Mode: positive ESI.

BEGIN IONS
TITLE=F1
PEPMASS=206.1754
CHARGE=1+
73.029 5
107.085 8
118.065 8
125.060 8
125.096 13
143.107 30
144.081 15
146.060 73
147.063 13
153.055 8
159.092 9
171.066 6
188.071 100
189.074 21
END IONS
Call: The ion is C10H24NO3+. This scan alone may not settle the call. Some main peaks are unassigned, so the spectrum may be mixed. RT 1.0 min.

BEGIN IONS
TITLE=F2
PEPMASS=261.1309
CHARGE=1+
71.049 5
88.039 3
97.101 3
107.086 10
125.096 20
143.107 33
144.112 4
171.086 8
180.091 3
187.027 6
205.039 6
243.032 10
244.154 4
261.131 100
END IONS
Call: [M+Na]+ of C10H22O6, probably pentaethylene glycol, OCCOCCOCCOCCOCCO. Another ion of the same compound would help confirm this. RT 1.0 min.

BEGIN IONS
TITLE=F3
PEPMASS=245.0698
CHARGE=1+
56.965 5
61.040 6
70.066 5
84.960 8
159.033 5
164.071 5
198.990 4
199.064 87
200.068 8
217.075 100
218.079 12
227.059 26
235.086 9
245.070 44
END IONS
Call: Reads as metal adduct ion. RT 1.0 min.

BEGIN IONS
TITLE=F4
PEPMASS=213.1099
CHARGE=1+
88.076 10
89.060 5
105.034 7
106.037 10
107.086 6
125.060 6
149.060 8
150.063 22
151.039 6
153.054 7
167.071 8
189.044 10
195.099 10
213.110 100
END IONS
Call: Neutral losses: H2O to 195.099. Ion formula probably C9H18NaO4+. This spectrum alone may not be enough to confirm it. RT 0.9 min.

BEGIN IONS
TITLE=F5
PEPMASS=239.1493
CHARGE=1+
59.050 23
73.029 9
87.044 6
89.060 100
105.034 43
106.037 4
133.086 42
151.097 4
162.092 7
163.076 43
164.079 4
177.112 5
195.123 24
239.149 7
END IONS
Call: [M+H]+ of C10H22O6; probably pentaethylene glycol, OCCOCCOCCOCCOCCO or a near isomer. Likely class: Organooxygen compounds. RT 0.9 min.
Ranked candidates for C10H22O6 [M+H]+: pentaethylene glycol, OCCOCCOCCOCCOCCO (45%); not listed (55%)

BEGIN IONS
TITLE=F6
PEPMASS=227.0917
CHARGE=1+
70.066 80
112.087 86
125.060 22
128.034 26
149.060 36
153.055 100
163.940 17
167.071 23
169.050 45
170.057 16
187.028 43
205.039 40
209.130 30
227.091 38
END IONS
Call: Neutral losses: C2H4O2 to 167.071. Small ions: 70.066 C4H8N+. Commonly read as 70.066 (proline immonium), though other structures fit. RT 1.0 min.

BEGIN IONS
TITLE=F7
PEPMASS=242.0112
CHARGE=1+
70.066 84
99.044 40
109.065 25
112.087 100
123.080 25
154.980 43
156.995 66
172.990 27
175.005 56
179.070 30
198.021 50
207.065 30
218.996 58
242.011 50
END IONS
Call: Likely iron adduct ion: FeC8H12NO4+. This scan alone may not settle the call. RT 0.9 min.

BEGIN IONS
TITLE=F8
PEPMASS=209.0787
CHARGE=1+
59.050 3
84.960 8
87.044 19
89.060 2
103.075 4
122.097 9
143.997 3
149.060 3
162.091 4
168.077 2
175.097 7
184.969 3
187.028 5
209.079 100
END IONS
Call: The ion is C9H14NaO4+. Another ion of the same compound would help confirm this. RT 0.8 min.

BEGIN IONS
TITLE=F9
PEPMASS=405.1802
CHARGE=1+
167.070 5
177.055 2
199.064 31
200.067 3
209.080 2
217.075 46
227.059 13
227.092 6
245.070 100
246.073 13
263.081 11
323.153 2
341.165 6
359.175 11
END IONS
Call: Neutral losses: CH2O2 to 359.175. Ranked ion formulas (unconfirmed): C16H29N4O6S+ (95% of fragment height). RT 1.0 min.

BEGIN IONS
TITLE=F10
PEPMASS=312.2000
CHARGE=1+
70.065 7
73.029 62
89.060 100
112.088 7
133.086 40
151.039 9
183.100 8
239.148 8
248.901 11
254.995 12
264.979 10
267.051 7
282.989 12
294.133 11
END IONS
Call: Ion formula probably C13H30NO7+. This scan alone may not settle the call. RT 0.9 min.
Ranked candidates for C13H26O7 [M+NH4]+: O=CCCOCCOCCOCCOCCOCCO (in silico) (9%); OCCOCCOCCOCCOCCOCC1CO1 (3%); not listed (88%)

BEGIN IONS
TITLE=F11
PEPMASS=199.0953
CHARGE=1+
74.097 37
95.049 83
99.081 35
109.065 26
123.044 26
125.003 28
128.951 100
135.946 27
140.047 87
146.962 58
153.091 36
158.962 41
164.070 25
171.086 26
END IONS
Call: C10H15O4+; most likely C10H14O4 as [M+H]+. No structure assigned. RT 1.0 min.

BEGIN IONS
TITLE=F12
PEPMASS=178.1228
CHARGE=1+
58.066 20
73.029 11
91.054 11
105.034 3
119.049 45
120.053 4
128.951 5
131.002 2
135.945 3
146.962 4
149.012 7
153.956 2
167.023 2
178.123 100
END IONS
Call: Neutral losses: C3H9N to 119.049. [M]+ of C11H16NO; a weak lead is trimethyl(phenacyl)azanium, C[N+](C)(C)CC(=O)c1ccccc1 or something close to it. RT 1.0 min.
Ranked candidates for C11H16NO [M]+: trimethyl(phenacyl)azanium, C[N+](C)(C)CC(=O)c1ccccc1 (26%); not listed (74%)

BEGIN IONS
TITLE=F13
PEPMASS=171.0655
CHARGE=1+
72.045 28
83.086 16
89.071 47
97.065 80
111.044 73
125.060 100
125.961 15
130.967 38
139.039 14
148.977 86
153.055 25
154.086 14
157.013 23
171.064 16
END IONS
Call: Neutral losses: H2O to 153.055, CH2O2 to 125.060, C2H4O2 to 111.044, C2H2O3 to 97.065. C8H11O4+; most likely C8H10O4 as [M+H]+. No structure assigned. RT 1.0 min.

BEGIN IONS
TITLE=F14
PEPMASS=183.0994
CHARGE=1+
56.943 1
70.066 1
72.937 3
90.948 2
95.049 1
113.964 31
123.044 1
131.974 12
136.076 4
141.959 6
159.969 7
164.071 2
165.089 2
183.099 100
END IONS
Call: The ion is C6H11N6O+. This scan alone may not settle the call. RT 1.0 min.

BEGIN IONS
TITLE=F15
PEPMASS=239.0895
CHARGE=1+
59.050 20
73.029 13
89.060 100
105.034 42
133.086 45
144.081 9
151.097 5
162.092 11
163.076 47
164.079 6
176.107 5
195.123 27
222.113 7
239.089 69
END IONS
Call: Ion formula probably C10H16NaO5+. This spectrum alone may not be enough to confirm it. RT 0.9 min.

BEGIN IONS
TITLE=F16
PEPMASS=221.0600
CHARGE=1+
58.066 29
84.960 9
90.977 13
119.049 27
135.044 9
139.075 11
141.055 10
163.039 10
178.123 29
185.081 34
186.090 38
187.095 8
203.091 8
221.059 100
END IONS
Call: C10H10ClN4+; most likely C10H9ClN4 as [M+H]+. No structure assigned. RT 1.0 min.

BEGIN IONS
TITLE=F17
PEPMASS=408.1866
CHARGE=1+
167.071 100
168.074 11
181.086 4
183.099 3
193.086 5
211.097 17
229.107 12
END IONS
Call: [M+NH4]+ of C17H26O10; a weak lead is COc1cc(CC(O)CO)cc(OC)c1OC1OC(CO)C(O)C(O)C1O or something close to it. RT 1.0 min.
Ranked candidates for C17H26O10 [M+NH4]+: COc1cc(CC(O)CO)cc(OC)c1OC1OC(CO)C(O)C(O)C1O (53%); Todatriol glucoside, COc1cc(CC(O)COC2OC(CO)C(O)C(O)C2O)cc(O)c1OC (10%); COc1cc(CC(O)COC2OC(CO)C(O)C(O)C2O)cc(OC)c1O (6%); not listed (31%)

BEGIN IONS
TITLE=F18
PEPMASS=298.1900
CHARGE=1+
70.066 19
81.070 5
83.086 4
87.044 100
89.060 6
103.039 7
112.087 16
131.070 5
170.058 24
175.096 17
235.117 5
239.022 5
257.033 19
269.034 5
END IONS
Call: Small ions: 89.060 C4H9O2+, 87.044 C4H7O2+, 70.066 C4H8N+. Commonly read as 70.066 (proline immonium), though other structures fit. RT 0.9 min.

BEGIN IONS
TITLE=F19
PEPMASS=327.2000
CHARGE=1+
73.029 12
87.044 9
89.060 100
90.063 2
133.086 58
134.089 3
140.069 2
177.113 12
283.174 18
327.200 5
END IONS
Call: [M+H]+ of C14H30O8; best candidate, uncertain: heptaethylene glycol, OCCOCCOCCOCCOCCOCCOCCO. RT 1.0 min.
Ranked candidates for C14H30O8 [M+H]+: heptaethylene glycol, OCCOCCOCCOCCOCCOCCOCCO (59%); not listed (41%)

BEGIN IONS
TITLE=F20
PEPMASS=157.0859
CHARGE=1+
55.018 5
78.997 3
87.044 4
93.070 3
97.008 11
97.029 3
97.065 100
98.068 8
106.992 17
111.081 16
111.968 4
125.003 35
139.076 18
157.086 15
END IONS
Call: Neutral losses: H2O to 139.076, CH2O2 to 111.081, C2H4O2 to 97.065. C8H13O3+; most likely C8H12O3 as [M+H]+. No structure assigned. RT 0.9 min.
Ranked candidates for C8H12O3 [M+H]+: 6-(2-oxopropyl)oxan-2-one, CC(=O)CC1CCCC(=O)O1 (14%); 5-butanoyloxolan-2-one, CCCC(=O)C1CCC(=O)O1 (8%); 3-(3-oxobutyl)oxolan-2-one, CC(=O)CCC1CCOC1=O (4%); not listed (74%)

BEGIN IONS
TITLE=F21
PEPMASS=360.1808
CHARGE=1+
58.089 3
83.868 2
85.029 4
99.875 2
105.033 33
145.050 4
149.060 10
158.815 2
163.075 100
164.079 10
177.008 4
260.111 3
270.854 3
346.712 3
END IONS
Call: [M+NH4]+ of C20H22O5; best candidate, uncertain: Di(propylene glycol) dibenzoate, CC(COCC(C)OC(=O)c1ccccc1)OC(=O)c1ccccc1. Likely class: Benzene and substituted derivatives. RT 0.9 min.
Ranked candidates for C20H22O5 [M+NH4]+: Di(propylene glycol) dibenzoate, CC(COCC(C)OC(=O)c1ccccc1)OC(=O)c1ccccc1 (61%); 2-(2-benzoyloxypropoxy)propyl benzoate, CC(COC(=O)c1ccccc1)OCC(C)OC(=O)c1ccccc1 (14%); 2-(1-benzoyloxypropan-2-yloxy)propyl benzoate, CC(COC(=O)c1ccccc1)OC(C)COC(=O)c1ccccc1 (6%); 3-(3-benzoyloxypropoxy)propyl benzoate, O=C(OCCCOCCCOC(=O)c1ccccc1)c1ccccc1 (4%); not listed (15%)

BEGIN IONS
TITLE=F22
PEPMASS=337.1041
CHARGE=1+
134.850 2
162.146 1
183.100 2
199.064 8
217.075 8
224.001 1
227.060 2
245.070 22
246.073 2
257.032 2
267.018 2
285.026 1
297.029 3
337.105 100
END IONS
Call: Ion formula probably C18H18NaO5+. This scan alone may not settle the call. RT 1.0 min.

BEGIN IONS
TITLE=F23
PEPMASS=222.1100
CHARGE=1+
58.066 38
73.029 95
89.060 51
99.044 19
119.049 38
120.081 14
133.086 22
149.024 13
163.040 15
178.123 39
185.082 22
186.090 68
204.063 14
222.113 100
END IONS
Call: C12H16NO3+; most likely C12H15NO3 as [M+H]+. No structure assigned. RT 1.0 min.

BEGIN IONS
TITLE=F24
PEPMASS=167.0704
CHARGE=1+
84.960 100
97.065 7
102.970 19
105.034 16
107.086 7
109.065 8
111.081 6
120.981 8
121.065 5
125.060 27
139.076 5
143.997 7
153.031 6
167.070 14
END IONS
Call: Neutral losses: C2H2O to 125.060. The ion is C9H11O3+. Some main peaks are unassigned, so the spectrum may be mixed. RT 1.0 min.

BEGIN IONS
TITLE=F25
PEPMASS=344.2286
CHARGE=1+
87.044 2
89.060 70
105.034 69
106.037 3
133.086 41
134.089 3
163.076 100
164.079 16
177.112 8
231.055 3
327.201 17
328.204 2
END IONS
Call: Neutral losses: NH3 to 327.201. [M+NH4]+ of C14H30O8, probably heptaethylene glycol, OCCOCCOCCOCCOCCOCCOCCO. RT 0.9 min.
Ranked candidates for C14H30O8 [M+NH4]+: heptaethylene glycol, OCCOCCOCCOCCOCCOCCOCCO (89%); not listed (11%)

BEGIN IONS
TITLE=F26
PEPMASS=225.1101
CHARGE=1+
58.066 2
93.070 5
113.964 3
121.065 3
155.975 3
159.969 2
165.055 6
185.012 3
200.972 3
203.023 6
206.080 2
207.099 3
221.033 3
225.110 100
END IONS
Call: Neutral losses: H2O to 207.099. Small ions: 58.066 C3H8N+. RT 0.9 min.

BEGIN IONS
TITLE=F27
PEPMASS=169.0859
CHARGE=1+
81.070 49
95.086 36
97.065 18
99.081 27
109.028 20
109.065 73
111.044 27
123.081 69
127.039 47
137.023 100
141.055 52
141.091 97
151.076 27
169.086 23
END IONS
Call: Neutral losses: CO to 141.091, C2H4 to 141.055, CH2O2 to 123.081, C2H4O2 to 109.065. C9H13O3+; most likely C9H12O3 as [M+H]+. No structure assigned. RT 0.8 min.
Ranked candidates for C9H12O3 [M+H]+: Epoxyoxophorone, CC1(C)CC(=O)C2OC2(C)C1=O (5%); 8-oxaspiro[4.5]decane-7,9-dione, O=C1CC2(CCCC2)CC(=O)O1 (5%); not listed (90%)

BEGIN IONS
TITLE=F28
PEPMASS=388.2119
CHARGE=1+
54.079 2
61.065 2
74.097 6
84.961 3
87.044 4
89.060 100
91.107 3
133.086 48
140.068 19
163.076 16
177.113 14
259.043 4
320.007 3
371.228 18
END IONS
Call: Ion formula probably C22H30NO5+. RT 0.9 min.

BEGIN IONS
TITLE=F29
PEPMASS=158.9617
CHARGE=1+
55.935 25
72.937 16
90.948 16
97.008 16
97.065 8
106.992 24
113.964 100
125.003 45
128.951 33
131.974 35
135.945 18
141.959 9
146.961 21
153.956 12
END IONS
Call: Reads as inorganic or metal-containing ion. RT 0.9 min.

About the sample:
Source: Homo sapiens
Mass spectrometer: Q Exactive
Time: day 3
Method: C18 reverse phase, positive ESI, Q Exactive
Extract: ethanol-water (9:1)
Material: feces
